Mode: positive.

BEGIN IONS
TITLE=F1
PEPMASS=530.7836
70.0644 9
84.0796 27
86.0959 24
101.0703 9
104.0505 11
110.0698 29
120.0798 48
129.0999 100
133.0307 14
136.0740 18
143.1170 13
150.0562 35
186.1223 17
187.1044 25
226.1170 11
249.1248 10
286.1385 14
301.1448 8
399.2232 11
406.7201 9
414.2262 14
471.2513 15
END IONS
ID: Low-mass fragments fit 101.0703 C4H9N2O+, 86.0959 C5H12N+, 84.0796 C5H10N+, 70.0644 C4H8N+. Commonly read as 86.0959 (leucine or isoleucine immonium), 84.0796 (lysine or pipecolate immonium), though other structures fit. No formula scored well. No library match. Observed at 3.8 min.

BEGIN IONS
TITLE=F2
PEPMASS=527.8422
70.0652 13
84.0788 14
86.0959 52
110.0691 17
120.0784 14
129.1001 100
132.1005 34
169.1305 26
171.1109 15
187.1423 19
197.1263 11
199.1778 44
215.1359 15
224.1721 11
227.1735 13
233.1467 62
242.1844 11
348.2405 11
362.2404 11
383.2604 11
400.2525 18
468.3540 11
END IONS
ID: Low-mass fragments fit 86.0959 C5H12N+, 84.0788 C5H10N+, 70.0652 C4H8N+. Commonly read as 86.0959 (leucine or isoleucine immonium), though other structures fit. No formula scored well. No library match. Observed at 3.9 min.

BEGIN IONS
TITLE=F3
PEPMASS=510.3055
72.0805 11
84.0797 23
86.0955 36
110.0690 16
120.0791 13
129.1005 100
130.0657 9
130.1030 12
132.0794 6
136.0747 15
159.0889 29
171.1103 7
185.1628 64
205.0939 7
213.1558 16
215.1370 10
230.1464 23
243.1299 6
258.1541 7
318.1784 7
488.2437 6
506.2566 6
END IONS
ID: Low-mass fragments fit 132.0794 C9H10N+, 86.0955 C5H12N+, 84.0797 C5H10N+, 72.0805 C4H10N+. Commonly read as 86.0955 (leucine or isoleucine immonium), 84.0797 (lysine or pipecolate immonium), though other structures fit. No formula scored well. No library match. Observed at 3.9 min.

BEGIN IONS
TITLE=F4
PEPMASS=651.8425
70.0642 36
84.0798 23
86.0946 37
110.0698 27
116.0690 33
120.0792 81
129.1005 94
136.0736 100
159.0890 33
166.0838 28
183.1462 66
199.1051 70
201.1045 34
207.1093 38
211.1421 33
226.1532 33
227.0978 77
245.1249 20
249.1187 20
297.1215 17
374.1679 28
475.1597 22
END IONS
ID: Low-mass fragments fit 116.0690 C5H10NO2+, 86.0946 C5H12N+, 84.0798 C5H10N+, 70.0642 C4H8N+. Commonly read as 86.0946 (leucine or isoleucine immonium), 84.0798 (lysine or pipecolate immonium), 70.0642 (proline immonium), though other structures fit. No formula scored well. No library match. Observed at 3.9 min.

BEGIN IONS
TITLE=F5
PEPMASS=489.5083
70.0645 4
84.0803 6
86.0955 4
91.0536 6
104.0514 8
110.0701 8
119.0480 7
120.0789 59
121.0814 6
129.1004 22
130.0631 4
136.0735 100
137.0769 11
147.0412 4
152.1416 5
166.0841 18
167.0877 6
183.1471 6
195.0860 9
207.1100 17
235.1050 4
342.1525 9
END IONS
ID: Low-mass fragments fit 152.1416 C10H18N+, 91.0536 C7H7+, 84.0803 C5H10N+. No formula scored well. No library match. Observed at 3.9 min.

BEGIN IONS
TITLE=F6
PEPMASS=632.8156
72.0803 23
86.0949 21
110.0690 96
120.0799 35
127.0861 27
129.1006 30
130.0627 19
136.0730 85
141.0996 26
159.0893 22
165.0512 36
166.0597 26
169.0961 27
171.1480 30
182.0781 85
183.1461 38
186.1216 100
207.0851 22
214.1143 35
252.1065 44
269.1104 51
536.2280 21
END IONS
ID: Low-mass fragments fit 127.0861 C6H11N2O+, 86.0949 C5H12N+, 72.0803 C4H10N+. Commonly read as 86.0949 (leucine or isoleucine immonium), though other structures fit. No formula scored well. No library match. Observed at 3.9 min.

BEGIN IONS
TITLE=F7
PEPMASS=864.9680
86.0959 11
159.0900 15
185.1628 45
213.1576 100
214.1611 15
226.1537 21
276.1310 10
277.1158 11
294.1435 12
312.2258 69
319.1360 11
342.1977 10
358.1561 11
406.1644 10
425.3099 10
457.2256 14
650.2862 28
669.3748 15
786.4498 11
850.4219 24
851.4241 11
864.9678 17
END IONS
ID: Low-mass fragments fit 159.0900 C10H11N2+, 86.0959 C5H12N+. Commonly read as 159.0900 (tryptophan immonium), though other structures fit. No formula scored well. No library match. Observed at 3.9 min.

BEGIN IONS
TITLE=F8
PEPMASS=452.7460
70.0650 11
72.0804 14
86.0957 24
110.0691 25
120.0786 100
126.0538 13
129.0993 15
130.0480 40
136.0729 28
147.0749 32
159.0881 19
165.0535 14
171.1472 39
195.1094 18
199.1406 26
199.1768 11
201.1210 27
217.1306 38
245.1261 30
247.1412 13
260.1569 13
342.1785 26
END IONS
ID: Low-mass fragments fit 86.0957 C5H12N+, 72.0804 C4H10N+, 70.0650 C4H8N+. Commonly read as 86.0957 (leucine or isoleucine immonium), though other structures fit. No formula scored well. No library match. Observed at 4.1 min.

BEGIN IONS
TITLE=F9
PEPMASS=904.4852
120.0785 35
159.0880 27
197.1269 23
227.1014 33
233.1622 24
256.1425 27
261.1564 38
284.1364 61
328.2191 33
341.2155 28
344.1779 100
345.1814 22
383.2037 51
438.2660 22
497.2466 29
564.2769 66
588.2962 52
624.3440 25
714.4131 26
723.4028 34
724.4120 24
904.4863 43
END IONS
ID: No formula scored well. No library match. Observed at 4.1 min.

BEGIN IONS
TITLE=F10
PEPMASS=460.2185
103.0523 2
120.0790 100
121.0822 10
166.0831 3
267.1455 11 C17H19N2O+
268.1494 3
313.1516 4
END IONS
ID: [M+H]+ of C27H29N3O4; a weak lead is NC(Cc1ccccc1)C(=O)NC(Cc1ccccc1)C(=O)NC(Cc1ccccc1)C(=O)O or something close to it. Observed at 4.1 min.
Ranked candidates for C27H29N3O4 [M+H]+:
- 69% NC(Cc1ccccc1)C(=O)NC(Cc1ccccc1)C(=O)NC(Cc1ccccc1)C(=O)O
- 31% none of these

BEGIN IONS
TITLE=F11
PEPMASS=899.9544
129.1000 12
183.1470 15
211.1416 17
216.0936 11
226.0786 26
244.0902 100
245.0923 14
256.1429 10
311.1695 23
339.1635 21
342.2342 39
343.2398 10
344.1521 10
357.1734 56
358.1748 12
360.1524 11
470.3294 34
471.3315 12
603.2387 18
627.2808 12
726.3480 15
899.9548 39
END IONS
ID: No formula scored well. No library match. Observed at 4.1 min.

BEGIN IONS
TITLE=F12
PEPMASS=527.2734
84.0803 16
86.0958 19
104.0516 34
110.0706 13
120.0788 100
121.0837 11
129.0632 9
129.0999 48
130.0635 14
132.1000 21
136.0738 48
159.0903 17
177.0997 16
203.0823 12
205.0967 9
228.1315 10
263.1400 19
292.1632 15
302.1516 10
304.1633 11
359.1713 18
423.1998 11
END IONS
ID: Low-mass fragments fit 130.0635 C9H8N+, 86.0958 C5H12N+, 84.0803 C5H10N+. Commonly read as 86.0958 (leucine or isoleucine immonium), 84.0803 (lysine or pipecolate immonium), though other structures fit. No formula scored well. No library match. Observed at 4.1 min.

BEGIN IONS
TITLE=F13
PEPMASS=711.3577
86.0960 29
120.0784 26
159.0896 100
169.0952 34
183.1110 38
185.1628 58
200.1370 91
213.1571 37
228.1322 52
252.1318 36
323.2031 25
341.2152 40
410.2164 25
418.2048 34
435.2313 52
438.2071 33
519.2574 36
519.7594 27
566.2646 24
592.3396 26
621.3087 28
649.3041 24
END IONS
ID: Low-mass fragments fit 86.0960 C5H12N+. Commonly read as 86.0960 (leucine or isoleucine immonium), though other structures fit. No formula scored well. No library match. Observed at 4.1 min.

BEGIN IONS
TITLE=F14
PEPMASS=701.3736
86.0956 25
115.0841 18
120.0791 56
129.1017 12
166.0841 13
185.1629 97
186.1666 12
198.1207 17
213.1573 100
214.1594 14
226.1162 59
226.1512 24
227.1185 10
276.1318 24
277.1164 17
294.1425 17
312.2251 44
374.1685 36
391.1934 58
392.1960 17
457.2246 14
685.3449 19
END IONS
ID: Low-mass fragments fit 86.0956 C5H12N+. Commonly read as 86.0956 (leucine or isoleucine immonium), though other structures fit. No formula scored well. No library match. Observed at 4.2 min.

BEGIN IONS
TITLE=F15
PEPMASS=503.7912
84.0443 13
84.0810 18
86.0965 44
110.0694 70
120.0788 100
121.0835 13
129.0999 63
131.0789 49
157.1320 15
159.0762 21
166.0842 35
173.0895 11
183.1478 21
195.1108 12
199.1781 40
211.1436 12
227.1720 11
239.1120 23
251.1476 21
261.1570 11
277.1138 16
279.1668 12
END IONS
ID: Low-mass fragments fit 86.0965 C5H12N+, 84.0810 C5H10N+, 84.0443 C4H6NO+. Commonly read as 86.0965 (leucine or isoleucine immonium), 84.0810 (lysine or pipecolate immonium), though other structures fit. No formula scored well. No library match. Observed at 4.2 min.

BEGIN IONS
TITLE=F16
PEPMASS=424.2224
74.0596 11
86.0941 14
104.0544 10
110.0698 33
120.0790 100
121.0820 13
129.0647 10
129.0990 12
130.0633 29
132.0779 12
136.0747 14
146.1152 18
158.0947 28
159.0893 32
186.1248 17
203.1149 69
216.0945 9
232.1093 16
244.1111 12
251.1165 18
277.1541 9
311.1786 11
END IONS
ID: Low-mass fragments fit 158.0947 C11H12N+, 74.0596 C3H8NO+. No formula scored well. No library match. Observed at 4.3 min.

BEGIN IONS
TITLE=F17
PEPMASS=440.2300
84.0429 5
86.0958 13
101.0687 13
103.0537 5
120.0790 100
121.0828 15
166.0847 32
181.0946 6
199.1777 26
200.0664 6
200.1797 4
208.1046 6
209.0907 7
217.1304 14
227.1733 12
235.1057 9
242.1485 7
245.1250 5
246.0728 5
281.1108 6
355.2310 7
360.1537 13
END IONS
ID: Low-mass fragments fit 103.0537 C8H7+, 86.0958 C5H12N+. No formula scored well. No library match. Observed at 4.3 min.

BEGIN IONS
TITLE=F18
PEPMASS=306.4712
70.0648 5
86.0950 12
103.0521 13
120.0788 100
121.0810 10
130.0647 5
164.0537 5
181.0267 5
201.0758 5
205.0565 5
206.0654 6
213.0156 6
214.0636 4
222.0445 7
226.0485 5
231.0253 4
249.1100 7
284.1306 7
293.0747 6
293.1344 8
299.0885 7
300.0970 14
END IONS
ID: Low-mass fragments fit 86.0950 C5H12N+, 70.0648 C4H8N+. No formula scored well. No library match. Observed at 4.3 min.

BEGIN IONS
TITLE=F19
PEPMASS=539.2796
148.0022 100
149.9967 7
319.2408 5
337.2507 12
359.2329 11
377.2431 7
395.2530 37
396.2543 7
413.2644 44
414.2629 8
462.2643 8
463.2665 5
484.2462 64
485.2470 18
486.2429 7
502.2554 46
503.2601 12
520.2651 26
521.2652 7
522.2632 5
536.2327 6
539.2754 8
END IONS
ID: [M+Na]+ of C26H45NO7S; a weak lead is Taurocholic acid, CC(CCC(=O)NCCS(=O)(=O)O)C1CCC2C3C(O)CC4CC(O)CCC4(C)C3CC(O)C12C or something close to it. What was isolated is the M+1 isotope of that ion. Observed at 4.4 min.

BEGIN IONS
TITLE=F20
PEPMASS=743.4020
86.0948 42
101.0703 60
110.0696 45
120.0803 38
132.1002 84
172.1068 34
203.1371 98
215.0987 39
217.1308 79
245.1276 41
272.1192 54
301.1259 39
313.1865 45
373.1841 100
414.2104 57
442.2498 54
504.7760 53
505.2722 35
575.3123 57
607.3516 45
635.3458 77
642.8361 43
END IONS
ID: Low-mass fragments fit 101.0703 C4H9N2O+, 86.0948 C5H12N+. Commonly read as 86.0948 (leucine or isoleucine immonium), though other structures fit. No formula scored well. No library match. Observed at 4.5 min.

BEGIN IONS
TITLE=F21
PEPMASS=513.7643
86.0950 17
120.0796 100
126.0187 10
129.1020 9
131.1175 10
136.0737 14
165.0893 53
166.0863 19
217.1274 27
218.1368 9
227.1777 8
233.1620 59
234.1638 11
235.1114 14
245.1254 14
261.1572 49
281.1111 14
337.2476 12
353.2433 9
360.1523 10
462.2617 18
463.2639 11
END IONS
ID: Low-mass fragments fit 131.1175 C6H15N2O+, 86.0950 C5H12N+. Commonly read as 86.0950 (leucine or isoleucine immonium), though other structures fit. No formula scored well. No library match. Observed at 4.7 min.

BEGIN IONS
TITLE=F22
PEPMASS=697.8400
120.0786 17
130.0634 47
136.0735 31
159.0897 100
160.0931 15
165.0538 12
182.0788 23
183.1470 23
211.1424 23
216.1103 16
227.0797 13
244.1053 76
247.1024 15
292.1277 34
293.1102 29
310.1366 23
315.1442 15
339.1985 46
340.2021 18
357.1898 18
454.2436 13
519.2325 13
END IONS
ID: Low-mass fragments fit 159.0897 C10H11N2+, 130.0634 C9H8N+. Commonly read as 159.0897 (tryptophan immonium), 130.0634 (indole methylene), though other structures fit. No formula scored well. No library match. Observed at 4.7 min.

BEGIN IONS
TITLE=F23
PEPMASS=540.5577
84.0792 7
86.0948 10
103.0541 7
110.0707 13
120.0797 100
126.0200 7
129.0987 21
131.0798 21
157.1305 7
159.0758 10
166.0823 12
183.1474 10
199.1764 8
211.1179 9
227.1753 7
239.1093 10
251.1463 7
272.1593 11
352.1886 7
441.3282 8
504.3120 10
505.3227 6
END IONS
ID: Low-mass fragments fit 131.0798 C5H11N2O2+, 103.0541 C8H7+, 86.0948 C5H12N+, 84.0792 C5H10N+. No formula scored well. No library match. Observed at 5.0 min.

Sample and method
Sample origin: Mus musculus
MS platform: impact
Preparation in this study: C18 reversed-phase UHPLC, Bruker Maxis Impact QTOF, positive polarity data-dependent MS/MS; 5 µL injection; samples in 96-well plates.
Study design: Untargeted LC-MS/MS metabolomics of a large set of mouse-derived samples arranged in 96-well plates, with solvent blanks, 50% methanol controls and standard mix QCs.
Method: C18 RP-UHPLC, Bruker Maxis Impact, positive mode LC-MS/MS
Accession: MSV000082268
